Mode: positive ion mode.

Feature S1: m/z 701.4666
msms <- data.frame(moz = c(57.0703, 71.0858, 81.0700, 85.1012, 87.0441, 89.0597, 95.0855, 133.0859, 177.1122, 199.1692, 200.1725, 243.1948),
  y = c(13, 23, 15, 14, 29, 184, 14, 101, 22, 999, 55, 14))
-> [M+H]+ of C34H68O14, probably CCCCCCCCCC(=O)OCCOCCOCCOCCOCCOCCOCCOCCOCCOCCOCCOCCO. Likely class: Fatty Acyls. Observed at 356 s.
Candidates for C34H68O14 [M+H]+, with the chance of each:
  CCCCCCCCCC(=O)OCCOCCOCCOCCOCCOCCOCCOCCOCCOCCOCCOCCO: 0.75
  something else: 0.25
Peak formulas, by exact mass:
  89.0597: C4H9O2+
  199.1692: C12H23O2+

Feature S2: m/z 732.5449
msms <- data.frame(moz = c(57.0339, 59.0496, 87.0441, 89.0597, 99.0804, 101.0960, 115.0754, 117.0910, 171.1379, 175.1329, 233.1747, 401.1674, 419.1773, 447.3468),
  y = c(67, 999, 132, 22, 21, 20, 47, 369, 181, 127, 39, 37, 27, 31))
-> [M+NH4]+ of C36H74O13, probably PPG (12), CC(O)COC(C)COC(C)COC(C)COC(C)COC(C)COC(C)COC(C)COC(C)COC(C)COC(C)COC(C)CO. Likely class: Organooxygen compounds. Observed at 346 s.
Candidates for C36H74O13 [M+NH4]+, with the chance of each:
  PPG (12), CC(O)COC(C)COC(C)COC(C)COC(C)COC(C)COC(C)COC(C)COC(C)COC(C)COC(C)COC(C)CO: 0.86
  something else: 0.14
Peak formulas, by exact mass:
  57.0339: C3H5O+
  59.0496: C3H7O+
  87.0441: C4H7O2+
  115.0754: C6H11O2+
  117.0910: C6H13O2+
  171.1379: C10H19O2+
  175.1329: C9H19O3+

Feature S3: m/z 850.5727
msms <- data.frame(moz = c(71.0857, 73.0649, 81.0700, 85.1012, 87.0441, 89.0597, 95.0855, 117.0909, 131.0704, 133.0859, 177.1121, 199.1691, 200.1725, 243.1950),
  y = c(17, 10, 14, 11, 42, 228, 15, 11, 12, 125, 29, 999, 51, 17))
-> Tentatively CCCCCCCCCC(=O)OCCOCCOCCOCCOCCOCCOCCOCCOCCOCCOCCOCCOCCOCCOCCO (C40H80O17, [M+NH4]+). Likely class: Fatty Acyls. Observed at 357 s.
Candidates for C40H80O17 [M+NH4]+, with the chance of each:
  CCCCCCCCCC(=O)OCCOCCOCCOCCOCCOCCOCCOCCOCCOCCOCCOCCOCCOCCOCCO: 0.68
  something else: 0.32
Peak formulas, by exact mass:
  87.0441: C4H7O2+
  89.0597: C4H9O2+
  199.1691: C12H23O2+

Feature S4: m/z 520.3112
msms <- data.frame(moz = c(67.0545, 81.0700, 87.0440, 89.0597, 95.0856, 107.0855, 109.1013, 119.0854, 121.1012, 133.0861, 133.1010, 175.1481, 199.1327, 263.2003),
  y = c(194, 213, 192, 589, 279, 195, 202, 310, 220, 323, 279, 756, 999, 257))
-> Best ion formula, uncertain: C23H47NNaO10+. This ion alone may not settle the call. Observed at 345 s.
Peak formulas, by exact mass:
  67.0545: C5H7+
  81.0700: C6H9+
  87.0440: C4H7O2+
  89.0597: C4H9O2+
  95.0856: C7H11+
  107.0855: C8H11+
  109.1013: C8H13+
  119.0854: C9H11+
  121.1012: C9H13+
  175.1481: C13H19+
  199.1327: C11H19O3+
  263.2003: C17H27O2+

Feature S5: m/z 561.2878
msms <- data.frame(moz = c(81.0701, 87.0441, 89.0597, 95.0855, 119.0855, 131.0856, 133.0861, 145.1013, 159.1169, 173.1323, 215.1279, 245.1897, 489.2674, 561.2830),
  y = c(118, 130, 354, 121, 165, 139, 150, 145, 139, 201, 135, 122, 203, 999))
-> Fragments with one fitting formula: 173.1323 C13H17+, 159.1169 C12H15+, 145.1013 C11H13+, 131.0856 C10H11+, 119.0855 C9H11+, 95.0855 C7H11+, 89.0597 C4H9O2+, 87.0441 C4H7O2+, 81.0701 C6H9+. Ranked ion formulas (unconfirmed): C31H45O7S+, score 0.43; C25H46NaO12+, score 0.38. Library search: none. Observed at 345 s.

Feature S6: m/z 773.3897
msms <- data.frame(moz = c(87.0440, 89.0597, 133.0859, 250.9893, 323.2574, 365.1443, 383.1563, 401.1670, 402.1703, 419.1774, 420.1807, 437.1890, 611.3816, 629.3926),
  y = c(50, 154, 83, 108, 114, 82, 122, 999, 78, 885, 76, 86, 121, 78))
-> Fragments with one fitting formula: 89.0597 C4H9O2+. No formula scored well. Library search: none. Observed at 346 s.

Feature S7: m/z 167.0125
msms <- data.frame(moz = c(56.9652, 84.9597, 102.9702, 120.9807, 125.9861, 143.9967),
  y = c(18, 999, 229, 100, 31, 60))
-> Probably not a sample metabolite as such: calcium adduct ion, CaC5H7N2O2+. Observed at 354 s.

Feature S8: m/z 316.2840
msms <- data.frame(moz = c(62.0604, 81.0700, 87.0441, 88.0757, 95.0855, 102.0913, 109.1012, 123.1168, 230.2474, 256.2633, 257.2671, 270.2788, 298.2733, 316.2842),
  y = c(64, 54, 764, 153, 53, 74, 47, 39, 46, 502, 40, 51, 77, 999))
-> [M+H]+ of C18H37NO3; a weak lead is 2-[dodecyl(2-hydroxyethyl)amino]ethyl acetate, CCCCCCCCCCCCN(CCO)CCOC(C)=O or something close to it. Observed at 349 s.
Candidates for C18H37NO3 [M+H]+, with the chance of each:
  2-[dodecyl(2-hydroxyethyl)amino]ethyl acetate, CCCCCCCCCCCCN(CCO)CCOC(C)=O: 0.56
  something else: 0.44
Peak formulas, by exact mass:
  62.0604: C2H8NO+
  81.0700: C6H9+
  87.0441: C4H7O2+
  88.0757: C4H10NO+
  95.0855: C7H11+
  102.0913: C5H12NO+
  109.1012: C8H13+
  123.1168: C9H15+
  230.2474: C14H32NO+
  256.2633: C16H34NO+
  270.2788: C17H36NO+
  298.2733: C18H36NO2+
  316.2842: C18H38NO3+ (precursor)

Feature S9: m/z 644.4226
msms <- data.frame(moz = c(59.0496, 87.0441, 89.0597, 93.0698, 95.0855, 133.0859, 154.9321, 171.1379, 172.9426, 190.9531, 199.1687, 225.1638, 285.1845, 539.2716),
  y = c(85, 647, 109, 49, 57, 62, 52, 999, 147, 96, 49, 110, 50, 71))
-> Best ion formula, uncertain: C30H62NO13+. Observed at 347 s.
Candidates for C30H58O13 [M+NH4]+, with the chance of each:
  CCCCCCCC(=O)OCCOCCOCCOCCOCCOCCOCCOCCOCCOCCC(=O)OC: 0.21
  CCCCCCCC(=O)OCCOCCOCCOCCOCCOCCOCCOCCOCCOCCOC(C)=O: 0.07
  CCCCC(CC)C(=O)OCCOCCOCCOCCOCCOCCOCCOCCOCCOCCC(=O)OC: 0.07
  CCCCC(CC)C(=O)OCCOCCOCCOCCOCCOCCOCCOCCOCCOCCOC(C)=O: 0.03
  something else: 0.62
Peak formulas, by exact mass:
  59.0496: C3H7O+
  87.0441: C4H7O2+
  89.0597: C4H9O2+
  93.0698: C7H9+
  95.0855: C7H11+
  171.1379: C10H19O2+
  199.1687: C12H23O2+
  225.1638: C17H21+
  285.1845: C19H25O2+

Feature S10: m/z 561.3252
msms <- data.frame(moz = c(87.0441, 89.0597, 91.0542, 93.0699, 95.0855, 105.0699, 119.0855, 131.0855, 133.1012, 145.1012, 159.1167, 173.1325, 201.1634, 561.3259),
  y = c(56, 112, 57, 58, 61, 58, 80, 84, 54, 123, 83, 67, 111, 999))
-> Likely formula C26H50O11 ([M+Na]+, ion C26H50NaO11+). This ion alone may not settle the call. Observed at 347 s.
Peak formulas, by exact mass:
  87.0441: C4H7O2+
  89.0597: C4H9O2+
  91.0542: C7H7+
  93.0699: C7H9+
  95.0855: C7H11+
  105.0699: C8H9+
  119.0855: C9H11+
  131.0855: C10H11+
  145.1012: C11H13+
  159.1167: C12H15+
  173.1325: C13H17+
  201.1634: C15H21+
  561.3259: C26H50NaO11+ (precursor)

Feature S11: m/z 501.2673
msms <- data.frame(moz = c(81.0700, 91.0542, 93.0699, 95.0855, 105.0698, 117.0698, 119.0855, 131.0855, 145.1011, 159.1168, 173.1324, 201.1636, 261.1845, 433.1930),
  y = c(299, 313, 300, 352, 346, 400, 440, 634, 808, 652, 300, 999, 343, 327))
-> Best ion formula, uncertain: C25H41O10+. Observed at 349 s.
Peak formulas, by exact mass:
  81.0700: C6H9+
  91.0542: C7H7+
  93.0699: C7H9+
  95.0855: C7H11+
  105.0698: C8H9+
  117.0698: C9H9+
  119.0855: C9H11+
  131.0855: C10H11+
  145.1011: C11H13+
  159.1168: C12H15+
  173.1324: C13H17+
  201.1636: C15H21+
  261.1845: C17H25O2+

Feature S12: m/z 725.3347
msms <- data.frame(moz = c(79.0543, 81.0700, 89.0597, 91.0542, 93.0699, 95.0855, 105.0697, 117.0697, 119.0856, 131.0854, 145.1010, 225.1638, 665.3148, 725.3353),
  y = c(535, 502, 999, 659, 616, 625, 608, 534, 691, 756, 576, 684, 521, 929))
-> Precursor loses C2H4O2 to 665.3148. Fragments with one fitting formula: 145.1010 C11H13+, 131.0854 C10H11+, 119.0856 C9H11+, 117.0697 C9H9+, 105.0697 C8H9+, 95.0855 C7H11+, 93.0699 C7H9+, 91.0542 C7H7+, 89.0597 C4H9O2+, 81.0700 C6H9+, 79.0543 C6H7+. Ranked ion formulas (unconfirmed): C34H54NaO15+, score 0.33. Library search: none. Observed at 349 s.

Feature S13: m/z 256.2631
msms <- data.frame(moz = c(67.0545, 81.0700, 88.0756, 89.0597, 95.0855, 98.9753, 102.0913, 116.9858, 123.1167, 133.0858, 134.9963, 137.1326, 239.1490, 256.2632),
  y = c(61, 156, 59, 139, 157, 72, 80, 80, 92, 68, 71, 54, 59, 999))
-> Best ion formula, uncertain: C16H34NO+. Observed at 350 s.
Peak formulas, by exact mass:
  67.0545: C5H7+
  81.0700: C6H9+
  88.0756: C4H10NO+
  95.0855: C7H11+
  102.0913: C5H12NO+
  123.1167: C9H15+
  137.1326: C10H17+
  256.2632: C16H34NO+ (precursor)

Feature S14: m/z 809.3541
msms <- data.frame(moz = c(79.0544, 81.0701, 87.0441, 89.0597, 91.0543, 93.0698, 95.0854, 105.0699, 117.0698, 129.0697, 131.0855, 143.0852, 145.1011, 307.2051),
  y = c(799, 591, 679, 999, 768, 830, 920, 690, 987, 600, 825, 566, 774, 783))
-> Fragments with one fitting formula: 145.1011 C11H13+, 143.0852 C11H11+, 131.0855 C10H11+, 129.0697 C10H9+, 117.0698 C9H9+, 105.0699 C8H9+, 95.0854 C7H11+, 93.0698 C7H9+, 91.0543 C7H7+, 89.0597 C4H9O2+, 87.0441 C4H7O2+, 81.0701 C6H9+, 79.0544 C6H7+. No formula scored well. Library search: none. Observed at 351 s.

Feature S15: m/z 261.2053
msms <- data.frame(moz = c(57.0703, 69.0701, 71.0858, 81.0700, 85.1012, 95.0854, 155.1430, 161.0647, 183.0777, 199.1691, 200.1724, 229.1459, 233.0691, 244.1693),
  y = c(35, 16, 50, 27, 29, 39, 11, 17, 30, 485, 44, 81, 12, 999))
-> Ion formula C14H29O4+; adduct and structure open. Observed at 353 s.

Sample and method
Species: Homo sapiens
Mass spectrometer: Q Exactive
Study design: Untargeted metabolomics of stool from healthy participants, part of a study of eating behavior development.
Sample metadata: material: stool; clinical group: healthy; extract: ethanol-water (9:1); method: C18 RP-UHPLC, Q Exactive, positive mode
Project: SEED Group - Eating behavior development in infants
Tags: Metabolomics
